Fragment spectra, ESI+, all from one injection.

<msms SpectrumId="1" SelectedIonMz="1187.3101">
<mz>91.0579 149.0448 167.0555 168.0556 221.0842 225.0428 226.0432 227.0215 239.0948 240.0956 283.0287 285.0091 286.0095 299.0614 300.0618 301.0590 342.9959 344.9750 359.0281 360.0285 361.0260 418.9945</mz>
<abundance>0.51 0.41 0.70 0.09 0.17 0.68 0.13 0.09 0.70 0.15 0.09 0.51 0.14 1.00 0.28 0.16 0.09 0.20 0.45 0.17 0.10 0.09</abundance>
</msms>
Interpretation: Likely siloxane background ion. Estimated probability 0.95. Retention 3891 s.

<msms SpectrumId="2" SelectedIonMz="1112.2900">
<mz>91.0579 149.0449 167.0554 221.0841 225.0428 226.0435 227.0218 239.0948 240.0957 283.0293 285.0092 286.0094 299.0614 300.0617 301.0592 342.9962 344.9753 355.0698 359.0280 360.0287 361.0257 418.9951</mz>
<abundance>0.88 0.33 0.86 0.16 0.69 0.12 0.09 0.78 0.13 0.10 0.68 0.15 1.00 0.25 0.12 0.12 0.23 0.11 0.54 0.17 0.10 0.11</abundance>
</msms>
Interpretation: Likely siloxane background ion. Estimated probability 0.95. Retention 3891 s.

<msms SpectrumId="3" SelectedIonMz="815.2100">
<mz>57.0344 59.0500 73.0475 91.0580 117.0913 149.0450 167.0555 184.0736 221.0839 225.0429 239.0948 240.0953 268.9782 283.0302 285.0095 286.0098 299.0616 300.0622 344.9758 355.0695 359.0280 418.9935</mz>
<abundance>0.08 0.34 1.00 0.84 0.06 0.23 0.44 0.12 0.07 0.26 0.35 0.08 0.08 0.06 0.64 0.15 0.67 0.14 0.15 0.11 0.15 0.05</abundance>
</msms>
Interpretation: Likely siloxane background ion. Estimated probability 0.95. Retention 3893 s.

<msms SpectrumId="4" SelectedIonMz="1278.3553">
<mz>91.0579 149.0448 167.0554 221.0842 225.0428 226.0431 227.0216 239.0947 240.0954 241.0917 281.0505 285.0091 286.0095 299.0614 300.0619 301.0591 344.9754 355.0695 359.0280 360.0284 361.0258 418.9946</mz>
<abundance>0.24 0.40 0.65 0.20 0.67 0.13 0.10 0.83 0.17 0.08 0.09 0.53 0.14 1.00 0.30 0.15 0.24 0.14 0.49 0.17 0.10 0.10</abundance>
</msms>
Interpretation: Likely siloxane background ion. Estimated probability 0.95. Retention 3889 s.

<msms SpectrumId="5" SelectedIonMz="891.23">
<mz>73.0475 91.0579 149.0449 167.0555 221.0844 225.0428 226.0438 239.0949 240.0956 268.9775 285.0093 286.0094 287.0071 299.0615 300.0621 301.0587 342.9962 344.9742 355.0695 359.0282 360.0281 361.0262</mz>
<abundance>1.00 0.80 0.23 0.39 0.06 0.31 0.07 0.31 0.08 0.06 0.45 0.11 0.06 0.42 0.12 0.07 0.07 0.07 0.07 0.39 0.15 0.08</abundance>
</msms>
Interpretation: Likely siloxane background ion. Estimated probability 0.95. Retention 3891 s.

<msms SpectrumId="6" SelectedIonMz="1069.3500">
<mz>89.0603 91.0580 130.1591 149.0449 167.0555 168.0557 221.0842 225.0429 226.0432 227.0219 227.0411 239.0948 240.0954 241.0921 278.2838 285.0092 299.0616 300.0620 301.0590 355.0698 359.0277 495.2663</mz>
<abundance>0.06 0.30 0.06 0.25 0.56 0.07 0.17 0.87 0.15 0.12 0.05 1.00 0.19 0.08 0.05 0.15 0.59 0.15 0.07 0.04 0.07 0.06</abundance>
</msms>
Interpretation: Likely siloxane background ion. Estimated probability 0.95. Retention 3887 s.

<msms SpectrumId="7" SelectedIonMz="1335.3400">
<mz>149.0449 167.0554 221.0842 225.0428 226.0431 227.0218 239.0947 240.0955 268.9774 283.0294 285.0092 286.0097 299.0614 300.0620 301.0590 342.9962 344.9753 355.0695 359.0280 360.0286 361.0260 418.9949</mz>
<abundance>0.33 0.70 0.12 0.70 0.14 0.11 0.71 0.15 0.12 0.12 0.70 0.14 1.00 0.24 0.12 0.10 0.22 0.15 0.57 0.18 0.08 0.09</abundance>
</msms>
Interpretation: Likely siloxane background ion. Estimated probability 0.95. Retention 3893 s.

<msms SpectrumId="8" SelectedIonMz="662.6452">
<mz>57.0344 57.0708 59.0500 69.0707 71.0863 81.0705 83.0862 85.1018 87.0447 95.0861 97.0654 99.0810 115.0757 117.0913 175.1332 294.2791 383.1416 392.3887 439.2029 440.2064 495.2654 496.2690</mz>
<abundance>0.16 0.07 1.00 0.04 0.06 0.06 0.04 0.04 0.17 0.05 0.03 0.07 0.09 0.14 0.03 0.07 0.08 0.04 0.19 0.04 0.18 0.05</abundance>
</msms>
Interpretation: Low-mass fragments fit 117.0913 C6H13O2+, 115.0757 C6H11O2+, 99.0810 C6H11O+, 87.0447 C4H7O2+, 81.0705 C6H9+, 71.0863 C5H11+, 59.0500 C3H7O+. Retention 3889 s.

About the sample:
Organism or sample type: Theonella swinhoei
Mass spectrometer: Q Exactive
Run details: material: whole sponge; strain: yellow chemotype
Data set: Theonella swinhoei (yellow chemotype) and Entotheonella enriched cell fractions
